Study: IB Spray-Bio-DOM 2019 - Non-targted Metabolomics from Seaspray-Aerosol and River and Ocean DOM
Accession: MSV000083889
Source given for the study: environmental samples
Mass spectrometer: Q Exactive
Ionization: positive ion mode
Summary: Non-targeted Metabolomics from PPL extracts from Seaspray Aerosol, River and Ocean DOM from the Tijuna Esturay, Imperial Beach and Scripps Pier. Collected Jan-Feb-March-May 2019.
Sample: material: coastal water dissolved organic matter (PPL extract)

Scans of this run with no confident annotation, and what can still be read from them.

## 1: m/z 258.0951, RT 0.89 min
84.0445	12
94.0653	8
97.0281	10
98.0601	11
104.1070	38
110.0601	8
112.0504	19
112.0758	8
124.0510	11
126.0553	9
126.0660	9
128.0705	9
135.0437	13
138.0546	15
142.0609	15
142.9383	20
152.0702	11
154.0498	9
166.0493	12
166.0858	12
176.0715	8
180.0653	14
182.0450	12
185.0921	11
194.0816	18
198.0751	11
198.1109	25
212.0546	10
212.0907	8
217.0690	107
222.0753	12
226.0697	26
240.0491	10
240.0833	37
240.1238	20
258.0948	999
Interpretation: Best ion formula, uncertain: C9H17NNaO6+.
Structure candidates for C9H17NO6 [M+Na]+, most likely first: Methyl 2-acetamido-2-deoxy-glucopyranoside, COC1OC(CO)C(O)C(O)C1NC(C)=O 10% | CC(=O)NCC1OC(CO)C(O)C(O)C1O 4% | COC1C(O)C(CO)OC(O)C1NC(C)=O 3% | something else 83%
Peak formulas, by exact mass: 84.0445 C4H6NO+ | 94.0653 C6H8N+ | 97.0281 C5H5O2+ | 98.0601 C5H8NO+ | 104.1070 C5H14NO+ | 110.0601 C6H8NO+ | 112.0758 C6H10NO+ | 126.0553 C6H8NO2+ | 128.0705 C6H10NO2+ | 135.0437 C8H7O2+ | 138.0546 C7H8NO2+ | 152.0702 C8H10NO2+ | 154.0498 C7H8NO3+ | 166.0493 C8H8NO3+ loss of CH9NaO3 | 166.0858 C9H12NO2+ loss of H5NaO4 | 180.0653 C9H10NO3+ loss of H7NaO3 | 217.0690 C7H14NaO6+ loss of C2H3N | 226.0697 C8H13NNaO5+ loss of CH4O | 258.0948 C9H17NNaO6+ (precursor)

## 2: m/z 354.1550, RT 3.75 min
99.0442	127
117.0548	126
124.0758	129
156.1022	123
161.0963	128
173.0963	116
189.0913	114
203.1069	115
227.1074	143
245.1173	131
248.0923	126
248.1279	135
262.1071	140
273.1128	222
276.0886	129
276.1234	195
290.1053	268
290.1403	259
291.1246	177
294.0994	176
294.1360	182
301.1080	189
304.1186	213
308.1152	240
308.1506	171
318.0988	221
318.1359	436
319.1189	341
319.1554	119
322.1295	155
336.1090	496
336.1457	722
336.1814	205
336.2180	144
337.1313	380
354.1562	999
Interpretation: Best ion formula, uncertain: C17H24NO7+. A better scan would help confirm this.

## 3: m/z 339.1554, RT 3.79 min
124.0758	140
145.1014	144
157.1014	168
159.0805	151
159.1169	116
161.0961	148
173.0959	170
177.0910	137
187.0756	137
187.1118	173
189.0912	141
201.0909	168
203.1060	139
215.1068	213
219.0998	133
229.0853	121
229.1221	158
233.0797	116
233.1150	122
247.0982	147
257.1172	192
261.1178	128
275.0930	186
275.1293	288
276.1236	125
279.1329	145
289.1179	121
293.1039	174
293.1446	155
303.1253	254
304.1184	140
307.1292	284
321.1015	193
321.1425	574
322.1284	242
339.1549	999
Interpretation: Best ion formula, uncertain: C16H23N2O6+.
Peak formulas, by exact mass: 124.0758 C7H10NO+ | 145.1014 C11H13+ | 157.1014 C12H13+ | 159.0805 C11H11O+ | 159.1169 C12H15+ | 161.0961 C11H13O+ | 173.0959 C12H13O+ | 177.0910 C11H13O2+ | 187.0756 C12H11O2+ | 187.1118 C13H15O+ | 189.0912 C12H13O2+ | 201.0909 C13H13O2+ | 203.1060 C13H15O2+ | 215.1068 C14H15O2+ | 229.0853 C14H13O3+ | 229.1221 C15H17O2+ | 276.1236 C15H18NO4+ loss of CH5NO2 | 289.1179 C15H17N2O4+ loss of CH6O2 | 304.1184 C16H18NO5+ loss of H2O + NH3 | 307.1292 C15H19N2O5+ loss of CH4O | 322.1284 C16H20NO6+ loss of NH3 | 339.1549 C16H23N2O6+ (precursor)

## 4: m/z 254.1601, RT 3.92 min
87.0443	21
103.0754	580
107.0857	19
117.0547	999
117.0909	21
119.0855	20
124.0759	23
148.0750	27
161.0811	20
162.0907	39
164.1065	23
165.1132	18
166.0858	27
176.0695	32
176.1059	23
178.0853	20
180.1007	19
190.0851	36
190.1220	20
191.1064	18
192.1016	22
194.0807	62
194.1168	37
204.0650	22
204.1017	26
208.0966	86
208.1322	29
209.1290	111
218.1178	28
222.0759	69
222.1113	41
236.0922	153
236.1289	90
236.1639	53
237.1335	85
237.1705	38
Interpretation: [M+NH4]+ of C10H20O6; a weak lead is methyl 2-[2-[2-(2-methoxyethoxy)ethoxy]ethoxy]acetate, COCCOCCOCCOCC(=O)OC or something close to it.
Structure candidates for C10H20O6 [M+NH4]+, most likely first: methyl 2-[2-[2-(2-methoxyethoxy)ethoxy]ethoxy]acetate, COCCOCCOCCOCC(=O)OC 18% | 2-[2-(2-methoxyethoxy)ethoxy]ethyl 2-methoxyacetate, COCCOCCOCCOC(=O)COC 8% | something else 74%
Peak formulas, by exact mass: 103.0754 C5H11O2+ | 117.0547 C5H9O3+ | 237.1335 C10H21O6+ loss of NH3

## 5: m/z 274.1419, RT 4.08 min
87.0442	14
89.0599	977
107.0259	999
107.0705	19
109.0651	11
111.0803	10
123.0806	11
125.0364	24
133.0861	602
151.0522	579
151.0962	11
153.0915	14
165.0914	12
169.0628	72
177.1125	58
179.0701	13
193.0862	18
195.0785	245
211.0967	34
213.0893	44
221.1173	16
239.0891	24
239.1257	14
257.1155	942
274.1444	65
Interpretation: [M+NH4]+ of C10H21ClO5, probably 2-[2-[2-[2-(2-chloroethoxy)ethoxy]ethoxy]ethoxy]ethanol, OCCOCCOCCOCCOCCCl. Likely class: Organooxygen compounds.
Structure candidates for C10H21ClO5 [M+NH4]+, most likely first: 2-[2-[2-[2-(2-chloroethoxy)ethoxy]ethoxy]ethoxy]ethanol, OCCOCCOCCOCCOCCCl 72% | something else 28%
Peak formulas, by exact mass: 89.0599 C4H9O2+ (*CCOCCO) | 107.0259 C4H8ClO+ (*CCOCCCl) | 133.0861 C6H13O3+ (*CCOCCOCCO) | 169.0628 C6H14ClO3+ (*OCCOCCOCCCl) | 177.1125 C8H17O4+ (*CCOCCOCCOCCO) | 195.0785 C8H16ClO3+ (*CCOCCOCCOCCCl) | 213.0893 C8H18ClO4+ (*OCCOCCOCCOCCCl) | 257.1155 C10H22ClO5+ loss of NH3 | 274.1444 C10H25ClNO5+ (precursor)

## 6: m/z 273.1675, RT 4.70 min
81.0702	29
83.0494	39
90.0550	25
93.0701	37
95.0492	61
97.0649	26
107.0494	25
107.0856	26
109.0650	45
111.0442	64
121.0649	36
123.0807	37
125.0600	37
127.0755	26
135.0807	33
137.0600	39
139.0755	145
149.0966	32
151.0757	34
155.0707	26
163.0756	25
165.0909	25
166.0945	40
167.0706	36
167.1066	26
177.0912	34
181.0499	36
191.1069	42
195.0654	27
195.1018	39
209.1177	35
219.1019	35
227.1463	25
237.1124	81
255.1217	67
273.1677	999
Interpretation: Composition C12H26NaO5+; not identified further. This ion alone may not settle the call.

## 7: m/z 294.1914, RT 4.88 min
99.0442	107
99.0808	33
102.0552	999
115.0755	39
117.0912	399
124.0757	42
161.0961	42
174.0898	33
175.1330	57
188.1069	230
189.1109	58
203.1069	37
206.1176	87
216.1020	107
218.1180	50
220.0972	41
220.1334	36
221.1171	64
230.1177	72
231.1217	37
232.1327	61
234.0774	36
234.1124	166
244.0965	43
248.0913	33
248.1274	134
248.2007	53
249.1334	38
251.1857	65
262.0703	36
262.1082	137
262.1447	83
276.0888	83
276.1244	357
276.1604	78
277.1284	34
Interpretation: Best ion formula, uncertain: C13H28NO6+. This ion alone may not settle the call.
Peak formulas, by exact mass: 99.0442 C5H7O2+ | 102.0552 C4H8NO2+ | 117.0912 C6H13O2+ | 124.0757 C7H10NO+ | 161.0961 C11H13O+ | 175.1330 C9H19O3+ | 206.1176 C12H16NO2+ loss of CH12O4 | 251.1857 C12H27O5+ loss of HNCO

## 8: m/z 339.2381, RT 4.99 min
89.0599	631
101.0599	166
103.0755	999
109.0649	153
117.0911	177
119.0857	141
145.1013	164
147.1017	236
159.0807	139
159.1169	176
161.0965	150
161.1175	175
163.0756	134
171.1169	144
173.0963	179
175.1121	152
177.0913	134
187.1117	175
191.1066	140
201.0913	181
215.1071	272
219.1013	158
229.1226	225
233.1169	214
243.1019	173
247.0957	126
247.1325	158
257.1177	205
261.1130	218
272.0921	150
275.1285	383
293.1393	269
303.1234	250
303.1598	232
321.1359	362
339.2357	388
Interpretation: Composition C16H35O7+; not identified further. A better scan would help confirm this.

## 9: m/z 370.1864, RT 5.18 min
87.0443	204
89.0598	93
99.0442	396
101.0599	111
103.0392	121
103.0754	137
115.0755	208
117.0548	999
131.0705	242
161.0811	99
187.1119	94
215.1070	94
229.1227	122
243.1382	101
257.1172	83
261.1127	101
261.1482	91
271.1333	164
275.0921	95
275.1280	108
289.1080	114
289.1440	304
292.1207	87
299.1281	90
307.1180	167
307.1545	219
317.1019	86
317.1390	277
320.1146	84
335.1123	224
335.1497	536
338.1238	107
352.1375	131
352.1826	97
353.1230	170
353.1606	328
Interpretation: Ion C18H28NO7+, likely [M+NH4]+ of C18H24O7; structure open. A better scan would help confirm this.
Structure candidates for C18H24O7 [M+NH4]+, most likely first: CC1C(=O)OC2CC34C5CC(C(C)(C)C)C3C(O)OC4(C(=O)O5)C21O 7% | C=C(C)C1C2OC(=O)C1C1(O)C3OC3C3(CCC(C)(O)O3)C1(C)C2O 5% | something else 88%
Peak formulas, by exact mass: 87.0443 C4H7O2+ | 89.0598 C4H9O2+ | 99.0442 C5H7O2+ | 101.0599 C5H9O2+ | 103.0392 C4H7O3+ | 103.0754 C5H11O2+ | 115.0755 C6H11O2+ | 117.0548 C5H9O3+ | 131.0705 C6H11O3+ | 161.0811 C7H13O4+ | 187.1119 C13H15O+ | 229.1227 C15H17O2+ | 243.1382 C16H19O2+ | 257.1172 C16H17O3+ | 261.1127 C15H17O4+ | 261.1482 C16H21O3+ | 271.1333 C17H19O3+ loss of CH9NO4 | 275.0921 C15H15O5+ loss of C3H13NO2 | 275.1280 C16H19O4+ loss of C2H9NO3 | 289.1080 C16H17O5+ loss of C2H11NO2 | 289.1440 C17H21O4+ loss of CH7NO3 | 299.1281 C18H19O4+ loss of H9NO3 | 307.1180 C16H19O6+ loss of C2H9NO | 307.1545 C17H23O5+ loss of CH5NO2 | 317.1390 C18H21O5+ loss of 2 H2O + NH3 | 335.1497 C18H23O6+ loss of H2O + NH3 | 353.1606 C18H25O7+ loss of NH3

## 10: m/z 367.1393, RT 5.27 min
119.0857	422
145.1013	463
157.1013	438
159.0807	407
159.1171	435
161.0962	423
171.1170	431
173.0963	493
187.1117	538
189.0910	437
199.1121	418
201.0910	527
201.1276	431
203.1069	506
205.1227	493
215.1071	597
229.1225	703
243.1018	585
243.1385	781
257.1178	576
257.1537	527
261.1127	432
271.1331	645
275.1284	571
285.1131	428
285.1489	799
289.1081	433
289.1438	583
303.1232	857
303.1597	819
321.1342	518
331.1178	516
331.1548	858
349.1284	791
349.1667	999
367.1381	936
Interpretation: Ion C18H23O8+, likely [M+H]+ of C18H22O8; structure open.
Peak formulas, by exact mass: 119.0857 C9H11+ | 145.1013 C11H13+ | 157.1013 C12H13+ | 159.0807 C11H11O+ | 159.1171 C12H15+ | 161.0962 C11H13O+ | 171.1170 C13H15+ | 173.0963 C12H13O+ | 187.1117 C13H15O+ | 189.0910 C12H13O2+ | 199.1121 C14H15O+ | 201.0910 C13H13O2+ | 201.1276 C14H17O+ | 203.1069 C13H15O2+ | 205.1227 C13H17O2+ | 215.1071 C14H15O2+ | 229.1225 C15H17O2+ | 243.1018 C15H15O3+ | 243.1385 C16H19O2+ | 257.1178 C16H17O3+ | 261.1127 C15H17O4+ | 271.1331 C17H19O3+ loss of CH4O5 | 275.1284 C16H19O4+ loss of C2H4O4 | 285.1131 C17H17O4+ loss of CH6O4 | 289.1081 C16H17O5+ loss of C2H6O3 | 289.1438 C17H21O4+ loss of CH2O4 | 303.1232 C17H19O5+ loss of CH2O2 + H2O | 321.1342 C17H21O6+ loss of CH2O2 | 331.1178 C18H19O6+ loss of 2 H2O | 349.1284 C18H21O7+ loss of H2O | 367.1381 C18H23O8+ (precursor)

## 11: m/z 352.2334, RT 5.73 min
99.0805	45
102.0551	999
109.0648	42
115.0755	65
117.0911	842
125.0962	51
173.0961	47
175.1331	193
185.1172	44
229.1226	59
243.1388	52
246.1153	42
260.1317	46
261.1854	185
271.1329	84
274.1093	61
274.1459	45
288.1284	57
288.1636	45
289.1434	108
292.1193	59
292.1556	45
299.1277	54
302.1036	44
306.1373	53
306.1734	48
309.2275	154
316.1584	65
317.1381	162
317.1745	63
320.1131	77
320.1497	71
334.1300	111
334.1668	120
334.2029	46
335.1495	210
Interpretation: Best ion formula, uncertain: C16H34NO7+. This ion alone may not settle the call.
Peak formulas, by exact mass: 99.0805 C6H11O+ | 102.0551 C4H8NO2+ | 109.0648 C7H9O+ | 115.0755 C6H11O2+ | 117.0911 C6H13O2+ | 125.0962 C8H13O+ | 173.0961 C12H13O+ | 175.1331 C9H19O3+ | 185.1172 C10H17O3+ | 309.2275 C15H33O6+ loss of HNCO

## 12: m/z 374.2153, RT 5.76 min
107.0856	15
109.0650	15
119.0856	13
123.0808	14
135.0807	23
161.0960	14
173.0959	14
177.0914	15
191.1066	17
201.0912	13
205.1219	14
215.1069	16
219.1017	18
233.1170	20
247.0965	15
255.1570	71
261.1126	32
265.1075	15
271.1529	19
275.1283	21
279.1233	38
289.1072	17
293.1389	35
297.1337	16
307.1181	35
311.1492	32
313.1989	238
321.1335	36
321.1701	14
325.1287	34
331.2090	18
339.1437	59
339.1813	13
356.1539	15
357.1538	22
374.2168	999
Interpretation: Ion C16H33NNaO7+, likely [M+Na]+ of C16H33NO7; structure open. This ion alone may not settle the call.
Peak formulas, by exact mass: 107.0856 C8H11+ | 109.0650 C7H9O+ | 119.0856 C9H11+ | 123.0808 C8H11O+ | 135.0807 C9H11O+ | 161.0960 C11H13O+ | 173.0959 C12H13O+ | 177.0914 C11H13O2+ | 191.1066 C12H15O2+ | 201.0912 C13H13O2+ | 205.1219 C13H17O2+ | 219.1017 C13H15O3+ | 233.1170 C14H17O3+ | 255.1570 C12H24NaO4+ | 313.1989 C15H30NaO5+ loss of CH3NO2 | 331.2090 C15H32NaO6+ loss of HNCO | 374.2168 C16H33NNaO7+ (precursor)

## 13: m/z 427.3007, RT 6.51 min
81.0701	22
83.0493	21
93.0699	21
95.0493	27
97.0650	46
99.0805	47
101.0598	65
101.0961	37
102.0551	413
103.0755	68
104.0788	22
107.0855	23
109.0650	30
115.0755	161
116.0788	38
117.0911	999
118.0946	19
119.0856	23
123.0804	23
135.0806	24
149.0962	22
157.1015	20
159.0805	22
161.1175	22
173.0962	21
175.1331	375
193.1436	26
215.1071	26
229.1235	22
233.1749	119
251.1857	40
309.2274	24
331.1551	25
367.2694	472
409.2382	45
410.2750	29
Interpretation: Low-mass fragments fit 117.0911 C6H13O2+, 115.0755 C6H11O2+, 103.0755 C5H11O2+, 102.0551 C4H8NO2+, 101.0598 C5H9O2+. Formula: undetermined. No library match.

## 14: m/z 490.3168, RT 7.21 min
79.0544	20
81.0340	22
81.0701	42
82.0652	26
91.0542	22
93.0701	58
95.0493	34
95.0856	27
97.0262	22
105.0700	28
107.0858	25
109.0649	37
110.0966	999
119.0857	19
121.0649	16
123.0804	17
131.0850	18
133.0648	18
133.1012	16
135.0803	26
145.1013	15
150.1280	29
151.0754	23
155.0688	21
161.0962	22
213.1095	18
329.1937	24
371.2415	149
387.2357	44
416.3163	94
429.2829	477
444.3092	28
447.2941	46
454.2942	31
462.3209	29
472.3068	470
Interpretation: Composition C28H44NO6+; not identified further. A better scan would help confirm this.
Structure candidates for C28H43NO6 [M+H]+, most likely first: Borrelidin, CC1CC(C)CC(C)C(O)C(C#N)=CC=CCC(C2CCCC2C(=O)O)OC(=O)CC(O)C(C)C1 13% | something else 87%
Peak formulas, by exact mass: 81.0701 C6H9+ | 93.0701 C7H9+ | 110.0966 C7H12N+ | 416.3163 C26H42NO3+ loss of C2H2O3 | 472.3068 C28H42NO5+ loss of H2O

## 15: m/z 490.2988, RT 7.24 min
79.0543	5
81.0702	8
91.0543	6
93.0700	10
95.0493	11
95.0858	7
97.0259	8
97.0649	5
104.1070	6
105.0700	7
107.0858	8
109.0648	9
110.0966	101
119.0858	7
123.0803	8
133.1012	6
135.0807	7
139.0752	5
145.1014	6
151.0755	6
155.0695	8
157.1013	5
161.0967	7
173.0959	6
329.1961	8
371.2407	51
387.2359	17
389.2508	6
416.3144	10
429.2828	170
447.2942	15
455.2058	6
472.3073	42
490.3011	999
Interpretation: Tentative formulas, best first: C28H44NO4S+ 0.60; C22H45NNaO9+ 0.15. Under C28H44NO4S+: fragments: 447.2942 C27H43O3S+, 429.2828 C27H41O2S+, 387.2359 C24H35O2S+, 371.2407 C24H35OS+, 155.0695 C8H11O3+, 135.0807 C9H11O+, 123.0803 C8H11O+, 119.0858 C9H11+, 110.0966 C7H12N+, 109.0648 C7H9O+, 107.0858 C8H11+, 105.0700 C8H9+, 95.0493 C6H7O+, 93.0700 C7H9+, 81.0702 C6H9+. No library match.

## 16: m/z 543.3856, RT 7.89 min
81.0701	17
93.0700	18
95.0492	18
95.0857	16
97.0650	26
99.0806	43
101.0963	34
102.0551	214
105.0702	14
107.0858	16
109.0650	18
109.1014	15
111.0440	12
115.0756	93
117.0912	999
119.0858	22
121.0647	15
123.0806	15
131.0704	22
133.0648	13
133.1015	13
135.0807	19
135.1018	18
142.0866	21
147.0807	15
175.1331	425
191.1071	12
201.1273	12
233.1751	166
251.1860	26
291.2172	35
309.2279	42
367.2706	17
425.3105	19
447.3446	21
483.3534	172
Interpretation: Low-mass fragments fit 117.0912 C6H13O2+, 115.0756 C6H11O2+, 102.0551 C4H8NO2+. Formula: undetermined. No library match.
